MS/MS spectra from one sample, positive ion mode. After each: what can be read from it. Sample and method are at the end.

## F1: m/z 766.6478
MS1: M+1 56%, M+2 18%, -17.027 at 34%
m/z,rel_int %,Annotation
109.101,43,C8H13+
121.101,35,C9H13+
123.116,23,C9H15+
137.132,21,C10H17+
149.132,36,C11H17+
151.075,100,C9H11O2+
163.148,23,C12H19+
203.180,20,
749.626,18,
766.658,18,
Interpretation: Likely formula C53H80O2 ([M+NH4]+, ion C53H84NO2+). Eluted at 26.0 min. Energy setting: 25.
Candidates for C53H80O2 [M+NH4]+, with the chance of each: Plastoquinone, CC(C)=CCCC(C)=CCCC(C)=CCCC(C)=CCCC(C)=CCCC(C)=CCCC(C)=CCCC(C)=CCCC(C)=CCC1=CC(=O)C(C)=C(C)C1=O (46%); CC(C)=CCCC(C)=CCCC(C)=CCCC(C)=CCCC(C)=CCCC=C(C)CCC(C)=CCCC(C)=CCCC(C)=CCC1=CC(=O)C(C)=C(C)C1=O (4%); none of these (50%)

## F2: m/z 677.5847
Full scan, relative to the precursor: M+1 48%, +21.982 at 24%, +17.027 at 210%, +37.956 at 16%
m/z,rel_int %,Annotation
135.080,7,C9H11O+
149.132,10,C11H17+
153.091,24,C9H13O2+
163.148,11,C12H19+
191.179,7,C14H23+
205.195,8,C15H25+
247.242,7,C18H31+
265.252,8,C18H33O+
457.367,7,
677.586,100,precursor
Interpretation: Tentative composition C46H77O3+. Eluted at 26.4 min. Energy setting: 25.
Candidates for C46H76O3 [M+H]+, with the chance of each: CCCCCCCCCCCCCCCCCC(=O)Oc1cc2c(c(C)c1C)OC(C)(CCC=C(C)CCC=C(C)CCC=C(C)C)CC2 (in silico) (14%); CC(C)=CCCC(C)=CCCC(C)=CCCC(=O)Oc1c(C)c(C)c2c(c1C)CCC(C)(CCCC(C)CCCC(C)CCCC(C)C)O2 (4%); none of these (82%)

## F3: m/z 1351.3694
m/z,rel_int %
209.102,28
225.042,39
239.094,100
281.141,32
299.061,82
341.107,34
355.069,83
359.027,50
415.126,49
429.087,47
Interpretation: Likely siloxane background ion. Eluted at 26.4 min. Energy setting: 25.

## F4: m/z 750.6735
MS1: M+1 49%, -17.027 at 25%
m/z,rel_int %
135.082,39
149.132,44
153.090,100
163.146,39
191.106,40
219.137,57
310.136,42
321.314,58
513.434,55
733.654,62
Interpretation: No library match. No formula scored well. Eluted at 27.7 min. Energy setting: 25.

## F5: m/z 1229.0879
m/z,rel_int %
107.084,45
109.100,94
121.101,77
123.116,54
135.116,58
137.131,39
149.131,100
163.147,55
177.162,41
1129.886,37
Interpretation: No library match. No formula scored well. Eluted at 28.5 min. Energy setting: 25.

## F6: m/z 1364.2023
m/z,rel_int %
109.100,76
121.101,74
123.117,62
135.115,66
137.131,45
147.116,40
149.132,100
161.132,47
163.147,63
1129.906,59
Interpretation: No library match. No formula scored well. Eluted at 29.1 min. Energy setting: 25.

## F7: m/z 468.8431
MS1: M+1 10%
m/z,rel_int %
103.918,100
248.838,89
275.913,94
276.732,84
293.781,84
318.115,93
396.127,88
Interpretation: Likely inorganic or metal-containing ion. Eluted at 32.2 min. Energy setting: 25.

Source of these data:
Sample origin: Hevea confusa
Instrument: Thermo LTQ XL
Study design: Latex lipidomes of six Hevea species and varieties were compared to find lipid differences that may underlie latex properties. H. brasiliensis was compared with related Hevea species, using three biological replicates per sample.
Method: positive mode, reversed phase C18
Material: latex
Sample metadata: sample source: Latex; chromatography: Reversed phase; CERI L-column3 C18 Metal-Free column (100 x 2mm, 2µm); species: H. confusa
Data set: Comprehensive lipidomic analysis of six Hevea species and varieties related to latex biosynthesis
